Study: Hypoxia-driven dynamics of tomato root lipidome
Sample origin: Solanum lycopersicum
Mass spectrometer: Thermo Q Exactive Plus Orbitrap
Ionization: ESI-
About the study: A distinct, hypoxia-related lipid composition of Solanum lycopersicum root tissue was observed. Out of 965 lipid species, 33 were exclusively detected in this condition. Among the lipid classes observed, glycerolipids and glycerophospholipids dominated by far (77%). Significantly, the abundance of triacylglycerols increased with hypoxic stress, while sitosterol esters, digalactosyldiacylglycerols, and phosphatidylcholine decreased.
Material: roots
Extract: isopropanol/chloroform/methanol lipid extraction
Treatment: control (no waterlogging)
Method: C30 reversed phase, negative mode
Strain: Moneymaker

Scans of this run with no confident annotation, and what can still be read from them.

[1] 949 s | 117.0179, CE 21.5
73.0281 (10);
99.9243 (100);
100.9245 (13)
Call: Likely inorganic or metal-containing ion. (p = 0.80) The spectrum may be mixed.

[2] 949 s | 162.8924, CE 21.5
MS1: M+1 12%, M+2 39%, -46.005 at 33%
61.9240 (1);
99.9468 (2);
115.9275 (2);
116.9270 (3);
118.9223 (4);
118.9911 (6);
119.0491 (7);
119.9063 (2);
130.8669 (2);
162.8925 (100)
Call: Likely inorganic or metal-containing ion. A better scan would help confirm this. (p = 0.78)

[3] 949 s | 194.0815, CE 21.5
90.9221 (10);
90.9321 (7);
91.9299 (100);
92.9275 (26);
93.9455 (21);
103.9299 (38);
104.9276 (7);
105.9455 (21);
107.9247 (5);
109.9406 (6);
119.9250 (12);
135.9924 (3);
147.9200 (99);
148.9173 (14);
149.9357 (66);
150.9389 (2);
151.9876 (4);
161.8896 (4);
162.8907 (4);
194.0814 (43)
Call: Likely inorganic or metal-containing ion. (p = 0.80) The spectrum may be mixed.

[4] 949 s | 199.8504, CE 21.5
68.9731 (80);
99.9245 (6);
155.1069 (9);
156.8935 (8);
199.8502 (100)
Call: Likely inorganic or metal-containing ion. (p = 0.80)

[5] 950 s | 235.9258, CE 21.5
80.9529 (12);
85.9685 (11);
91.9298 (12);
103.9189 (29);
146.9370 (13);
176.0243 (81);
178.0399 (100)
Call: Likely inorganic or metal-containing ion. A better scan would help confirm this. (p = 0.78) The spectrum may be mixed.

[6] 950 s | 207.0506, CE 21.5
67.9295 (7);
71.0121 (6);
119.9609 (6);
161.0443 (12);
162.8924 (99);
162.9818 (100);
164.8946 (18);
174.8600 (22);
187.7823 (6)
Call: Likely inorganic or metal-containing ion. (p = 0.80) The spectrum may be mixed.

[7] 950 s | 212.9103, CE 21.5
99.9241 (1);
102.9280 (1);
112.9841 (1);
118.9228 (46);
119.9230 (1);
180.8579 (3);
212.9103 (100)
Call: Likely inorganic or metal-containing ion. (p = 0.80)

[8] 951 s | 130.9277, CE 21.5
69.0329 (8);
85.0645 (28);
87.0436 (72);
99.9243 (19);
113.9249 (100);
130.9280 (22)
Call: Likely inorganic or metal-containing ion. (p = 0.80) The spectrum may be mixed.
